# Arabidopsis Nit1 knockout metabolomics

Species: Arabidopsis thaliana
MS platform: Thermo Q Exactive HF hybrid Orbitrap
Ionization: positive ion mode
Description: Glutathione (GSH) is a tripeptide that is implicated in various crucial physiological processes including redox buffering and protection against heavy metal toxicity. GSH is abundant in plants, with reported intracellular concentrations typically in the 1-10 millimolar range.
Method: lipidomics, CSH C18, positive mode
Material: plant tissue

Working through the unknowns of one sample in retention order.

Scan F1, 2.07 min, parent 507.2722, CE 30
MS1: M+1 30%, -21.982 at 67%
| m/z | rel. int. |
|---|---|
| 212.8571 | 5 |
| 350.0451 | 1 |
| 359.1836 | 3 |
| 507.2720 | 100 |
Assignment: Ion formula probably C29H40NaO6+. This scan alone may not settle the call.

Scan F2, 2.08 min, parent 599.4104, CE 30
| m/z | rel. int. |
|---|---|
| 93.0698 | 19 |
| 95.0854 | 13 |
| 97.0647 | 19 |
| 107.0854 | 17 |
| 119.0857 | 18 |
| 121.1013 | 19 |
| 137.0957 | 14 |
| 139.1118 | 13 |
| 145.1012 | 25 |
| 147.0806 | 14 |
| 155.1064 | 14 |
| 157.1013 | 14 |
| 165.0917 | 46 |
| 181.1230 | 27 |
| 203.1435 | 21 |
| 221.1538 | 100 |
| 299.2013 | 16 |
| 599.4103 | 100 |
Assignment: By mass alone: 165.0917 C10H13O2+, 157.1013 C12H13+, 155.1064 C9H15O2+, 145.1012 C11H13+, 139.1118 C9H15O+, 121.1013 C9H13+, 119.0857 C9H11+, 107.0854 C8H11+, 97.0647 C6H9O+, 95.0854 C7H11+, 93.0698 C7H9+.

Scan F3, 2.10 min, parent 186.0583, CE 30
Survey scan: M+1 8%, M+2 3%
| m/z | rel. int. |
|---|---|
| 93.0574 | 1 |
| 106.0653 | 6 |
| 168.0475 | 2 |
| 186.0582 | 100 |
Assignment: Ion formula probably C8H12NO2S+. The call may need more than this one scan. Estimated probability 0.68.
Peak formulas, by exact mass: 93.0574: C6H7N+•; 106.0653: C7H8N+ (CH4O2S lost); 168.0475: C8H10NOS+ (H2O lost); 186.0582: precursor

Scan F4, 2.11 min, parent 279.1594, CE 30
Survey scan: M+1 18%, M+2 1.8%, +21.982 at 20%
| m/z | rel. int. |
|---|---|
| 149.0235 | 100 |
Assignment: Ion C16H23O4+, likely [M+H]+ of C16H22O4; structure open. Class: Benzene and substituted derivatives. Estimated probability 0.78.
Ranked candidates for C16H22O4 [M+H]+: Dibutyl phthalate, CCCCOC(=O)c1ccccc1C(=O)OCCCC (44%); not listed (56%)
Peak formulas, by exact mass: 149.0235: C8H5O3+ (C8H18O lost)

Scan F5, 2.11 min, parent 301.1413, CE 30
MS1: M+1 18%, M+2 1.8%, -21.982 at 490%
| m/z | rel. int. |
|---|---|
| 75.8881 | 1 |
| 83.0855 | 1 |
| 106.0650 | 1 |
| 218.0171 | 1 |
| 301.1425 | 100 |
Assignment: The ion is C16H22NaO4+. This scan alone may not settle the call.

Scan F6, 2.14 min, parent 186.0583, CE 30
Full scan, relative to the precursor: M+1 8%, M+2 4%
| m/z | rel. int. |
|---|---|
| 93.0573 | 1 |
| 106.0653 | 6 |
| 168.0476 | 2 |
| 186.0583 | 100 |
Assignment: Ion formula probably C8H12NO2S+. The call may need more than this one scan. Estimated probability 0.73.
Peak formulas, by exact mass: 93.0573: C6H7N+•; 106.0653: C7H8N+ (CH4O2S lost); 168.0476: C8H10NOS+ (H2O lost); 186.0583: precursor

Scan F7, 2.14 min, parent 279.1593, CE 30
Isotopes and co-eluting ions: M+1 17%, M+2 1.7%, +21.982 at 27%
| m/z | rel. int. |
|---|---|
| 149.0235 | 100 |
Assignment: Tentatively Dibutyl phthalate, CCCCOC(=O)c1ccccc1C(=O)OCCCC or a related isomer (C16H22O4, [M+H]+). Class: Benzene and substituted derivatives. Estimated probability 0.57.
Ranked candidates for C16H22O4 [M+H]+: Dibutyl phthalate, CCCCOC(=O)c1ccccc1C(=O)OCCCC (44%); Diisobutyl phthalate, CC(C)COC(=O)c1ccccc1C(=O)OCC(C)C (5%); Octyl hydrogen phthalate, CCCCCCCCOC(=O)c1ccccc1C(=O)O (5%); not listed (46%)
Peak formulas, by exact mass: 149.0235: C8H5O3+ (C8H18O lost)

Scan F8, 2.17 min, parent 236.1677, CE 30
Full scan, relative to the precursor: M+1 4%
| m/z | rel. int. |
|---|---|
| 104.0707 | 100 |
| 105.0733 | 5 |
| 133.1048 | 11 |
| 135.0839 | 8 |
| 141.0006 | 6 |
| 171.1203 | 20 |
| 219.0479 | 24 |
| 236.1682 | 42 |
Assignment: Candidate ion formulas, none certain: C11H26NO2S+, score 0.34. By mass alone: 104.0707 C4H10NO2+.

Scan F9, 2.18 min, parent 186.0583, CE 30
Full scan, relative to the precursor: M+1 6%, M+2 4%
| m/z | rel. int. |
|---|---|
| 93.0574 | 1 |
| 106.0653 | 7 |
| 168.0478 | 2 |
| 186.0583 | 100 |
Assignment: Ion formula probably C8H12NO2S+. The call may need more than this one scan. Estimated probability 0.64.
Peak formulas, by exact mass: 93.0574: C6H7N+•; 106.0653: C7H8N+ (CH4O2S lost); 168.0478: C8H10NOS+ (H2O lost); 186.0583: precursor

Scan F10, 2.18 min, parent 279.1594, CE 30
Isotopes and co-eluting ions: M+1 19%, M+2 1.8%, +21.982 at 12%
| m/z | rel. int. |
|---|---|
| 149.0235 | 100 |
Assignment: Tentatively Dibutyl phthalate, CCCCOC(=O)c1ccccc1C(=O)OCCCC or a related isomer (C16H22O4, [M+H]+). Class: Benzene and substituted derivatives. Estimated probability 0.57.
Ranked candidates for C16H22O4 [M+H]+: Dibutyl phthalate, CCCCOC(=O)c1ccccc1C(=O)OCCCC (44%); Diisobutyl phthalate, CC(C)COC(=O)c1ccccc1C(=O)OCC(C)C (6%); Octyl hydrogen phthalate, CCCCCCCCOC(=O)c1ccccc1C(=O)O (5%); not listed (45%)
Peak formulas, by exact mass: 149.0235: C8H5O3+ (C8H18O lost)

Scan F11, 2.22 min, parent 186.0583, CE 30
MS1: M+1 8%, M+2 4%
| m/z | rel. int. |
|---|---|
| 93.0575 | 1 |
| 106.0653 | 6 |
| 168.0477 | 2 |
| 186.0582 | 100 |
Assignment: Ion formula probably C8H12NO2S+. The call may need more than this one scan. Estimated probability 0.72.
Peak formulas, by exact mass: 93.0575: C6H7N+•; 106.0653: C7H8N+ (CH4O2S lost); 168.0477: C8H10NOS+ (H2O lost); 186.0582: precursor

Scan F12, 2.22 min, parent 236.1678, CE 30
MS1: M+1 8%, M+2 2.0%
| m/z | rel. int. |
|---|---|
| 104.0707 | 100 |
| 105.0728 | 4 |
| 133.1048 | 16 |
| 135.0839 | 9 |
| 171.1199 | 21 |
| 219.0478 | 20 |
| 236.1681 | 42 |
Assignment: Candidate ion formulas, none certain: C11H26NO2S+, score 0.62. Top candidate: [M+H]+ of C11H25NO2S. Under C11H26NO2S+: fragment formulas: 171.1199 C10H19S+, 135.0839 C6H15OS+, 133.1048 C7H17S+, 104.0707 C4H10NO2+.

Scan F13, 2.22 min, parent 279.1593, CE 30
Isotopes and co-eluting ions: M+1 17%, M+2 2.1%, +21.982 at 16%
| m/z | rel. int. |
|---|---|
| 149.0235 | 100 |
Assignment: Tentatively Dibutyl phthalate, CCCCOC(=O)c1ccccc1C(=O)OCCCC or a related isomer (C16H22O4, [M+H]+). Class: Benzene and substituted derivatives. Estimated probability 0.57.
Ranked candidates for C16H22O4 [M+H]+: Dibutyl phthalate, CCCCOC(=O)c1ccccc1C(=O)OCCCC (44%); Octyl hydrogen phthalate, CCCCCCCCOC(=O)c1ccccc1C(=O)O (5%); Diisobutyl phthalate, CC(C)COC(=O)c1ccccc1C(=O)OCC(C)C (5%); not listed (46%)
Peak formulas, by exact mass: 149.0235: C8H5O3+ (C8H18O lost)

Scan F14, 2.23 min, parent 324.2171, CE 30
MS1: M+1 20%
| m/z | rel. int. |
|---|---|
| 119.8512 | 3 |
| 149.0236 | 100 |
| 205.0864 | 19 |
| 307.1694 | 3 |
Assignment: Ion formula probably C18H30NO4+. Class: Benzene and substituted derivatives. Estimated probability 0.79.
Peak formulas, by exact mass: 149.0236: C8H5O3+ (C10H25NO lost)

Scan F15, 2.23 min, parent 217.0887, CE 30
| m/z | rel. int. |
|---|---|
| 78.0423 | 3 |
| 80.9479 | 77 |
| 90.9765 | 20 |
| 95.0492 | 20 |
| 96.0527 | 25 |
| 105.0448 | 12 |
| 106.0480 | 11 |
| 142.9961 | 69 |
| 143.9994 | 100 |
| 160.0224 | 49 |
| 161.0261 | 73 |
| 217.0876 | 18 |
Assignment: Mass differences fit C4H8 to 161.0261. By mass alone: 95.0492 C6H7O+.

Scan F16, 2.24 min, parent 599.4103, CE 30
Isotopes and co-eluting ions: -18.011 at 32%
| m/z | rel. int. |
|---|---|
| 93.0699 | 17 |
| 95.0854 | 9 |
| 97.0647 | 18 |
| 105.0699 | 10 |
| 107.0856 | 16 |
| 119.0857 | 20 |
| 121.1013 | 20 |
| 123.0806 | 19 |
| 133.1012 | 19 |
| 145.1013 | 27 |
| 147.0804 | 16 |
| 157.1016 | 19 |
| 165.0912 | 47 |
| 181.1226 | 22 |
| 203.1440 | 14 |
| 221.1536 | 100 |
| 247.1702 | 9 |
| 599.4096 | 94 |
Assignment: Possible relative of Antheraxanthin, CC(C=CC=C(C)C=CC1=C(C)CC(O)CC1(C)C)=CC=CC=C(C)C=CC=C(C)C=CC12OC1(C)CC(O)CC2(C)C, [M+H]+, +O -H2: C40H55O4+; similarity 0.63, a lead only. By mass alone: 165.0912 C10H13O2+, 157.1016 C12H13+, 145.1013 C11H13+, 133.1012 C10H13+, 123.0806 C8H11O+, 121.1013 C9H13+, 119.0857 C9H11+, 107.0856 C8H11+, 105.0699 C8H9+, 97.0647 C6H9O+, 95.0854 C7H11+, 93.0699 C7H9+.

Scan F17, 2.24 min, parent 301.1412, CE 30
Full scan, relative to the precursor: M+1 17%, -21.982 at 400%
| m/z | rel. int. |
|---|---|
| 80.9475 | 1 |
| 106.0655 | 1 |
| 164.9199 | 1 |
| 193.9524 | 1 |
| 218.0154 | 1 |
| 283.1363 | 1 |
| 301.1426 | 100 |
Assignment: The ion is C16H22NaO4+. Another ion of the same compound would help confirm this.

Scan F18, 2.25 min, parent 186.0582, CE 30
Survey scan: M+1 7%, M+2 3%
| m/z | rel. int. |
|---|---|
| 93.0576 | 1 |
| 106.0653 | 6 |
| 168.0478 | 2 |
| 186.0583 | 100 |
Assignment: Ion formula probably C8H12NO2S+. The call may need more than this one scan. Estimated probability 0.58.
Peak formulas, by exact mass: 93.0576: C6H7N+•; 106.0653: C7H8N+ (CH4O2S lost); 168.0478: C8H10NOS+ (H2O lost); 186.0583: precursor

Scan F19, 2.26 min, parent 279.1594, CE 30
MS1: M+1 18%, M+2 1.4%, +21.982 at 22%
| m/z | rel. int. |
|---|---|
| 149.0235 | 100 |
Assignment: Tentatively Dibutyl phthalate, CCCCOC(=O)c1ccccc1C(=O)OCCCC or a related isomer (C16H22O4, [M+H]+). Class: Benzene and substituted derivatives. Estimated probability 0.57.
Ranked candidates for C16H22O4 [M+H]+: Dibutyl phthalate, CCCCOC(=O)c1ccccc1C(=O)OCCCC (44%); Diisobutyl phthalate, CC(C)COC(=O)c1ccccc1C(=O)OCC(C)C (5%); Octyl hydrogen phthalate, CCCCCCCCOC(=O)c1ccccc1C(=O)O (5%); Butyl isobutyl phthalate, CCCCOC(=O)c1ccccc1C(=O)OCC(C)C (4%); not listed (42%)
Peak formulas, by exact mass: 149.0235: C8H5O3+ (C8H18O lost)

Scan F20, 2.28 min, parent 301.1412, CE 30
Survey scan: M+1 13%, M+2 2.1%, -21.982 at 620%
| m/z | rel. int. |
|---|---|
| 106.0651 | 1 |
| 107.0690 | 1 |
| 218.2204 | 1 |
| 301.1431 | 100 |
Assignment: The ion is C16H22NaO4+. Another ion of the same compound would help confirm this.

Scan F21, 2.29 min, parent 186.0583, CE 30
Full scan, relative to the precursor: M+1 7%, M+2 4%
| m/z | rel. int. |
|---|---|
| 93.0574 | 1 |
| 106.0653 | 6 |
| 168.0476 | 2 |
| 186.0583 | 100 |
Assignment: Ion formula probably C8H12NO2S+. The call may need more than this one scan. Estimated probability 0.68.
Peak formulas, by exact mass: 93.0574: C6H7N+•; 106.0653: C7H8N+ (CH4O2S lost); 168.0476: C8H10NOS+ (H2O lost); 186.0583: precursor

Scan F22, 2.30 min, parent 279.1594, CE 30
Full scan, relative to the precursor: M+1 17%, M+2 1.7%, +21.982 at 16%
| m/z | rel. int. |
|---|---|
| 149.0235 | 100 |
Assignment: Tentatively Dibutyl phthalate, CCCCOC(=O)c1ccccc1C(=O)OCCCC or a related isomer (C16H22O4, [M+H]+). Class: Benzene and substituted derivatives. Estimated probability 0.57.
Ranked candidates for C16H22O4 [M+H]+: Dibutyl phthalate, CCCCOC(=O)c1ccccc1C(=O)OCCCC (44%); Diisobutyl phthalate, CC(C)COC(=O)c1ccccc1C(=O)OCC(C)C (5%); Octyl hydrogen phthalate, CCCCCCCCOC(=O)c1ccccc1C(=O)O (4%); Butyl isobutyl phthalate, CCCCOC(=O)c1ccccc1C(=O)OCC(C)C (4%); not listed (43%)
Peak formulas, by exact mass: 149.0235: C8H5O3+ (C8H18O lost)

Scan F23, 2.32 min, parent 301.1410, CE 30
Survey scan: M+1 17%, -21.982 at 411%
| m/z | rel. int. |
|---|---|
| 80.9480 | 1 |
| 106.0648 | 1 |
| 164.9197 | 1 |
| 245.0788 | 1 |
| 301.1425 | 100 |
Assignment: The ion is C16H22NaO4+. Another ion of the same compound would help confirm this.

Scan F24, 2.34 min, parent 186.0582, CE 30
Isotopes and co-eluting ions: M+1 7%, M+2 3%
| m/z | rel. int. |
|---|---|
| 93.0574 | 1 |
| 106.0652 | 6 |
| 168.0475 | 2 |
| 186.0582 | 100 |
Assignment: Ion formula probably C8H12NO2S+. The call may need more than this one scan. Estimated probability 0.54.
Peak formulas, by exact mass: 93.0574: C6H7N+•; 106.0652: C7H8N+ (CH4O2S lost); 168.0475: C8H10NOS+ (H2O lost); 186.0582: precursor

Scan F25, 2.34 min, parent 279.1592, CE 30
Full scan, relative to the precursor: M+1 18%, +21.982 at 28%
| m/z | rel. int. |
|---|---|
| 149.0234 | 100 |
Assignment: Tentatively Dibutyl phthalate, CCCCOC(=O)c1ccccc1C(=O)OCCCC or a related isomer (C16H22O4, [M+H]+). Class: Benzene and substituted derivatives. Estimated probability 0.57.
Ranked candidates for C16H22O4 [M+H]+: Dibutyl phthalate, CCCCOC(=O)c1ccccc1C(=O)OCCCC (44%); Diisobutyl phthalate, CC(C)COC(=O)c1ccccc1C(=O)OCC(C)C (5%); Octyl hydrogen phthalate, CCCCCCCCOC(=O)c1ccccc1C(=O)O (4%); not listed (47%)
Peak formulas, by exact mass: 149.0234: C8H5O3+ (C8H18O lost)
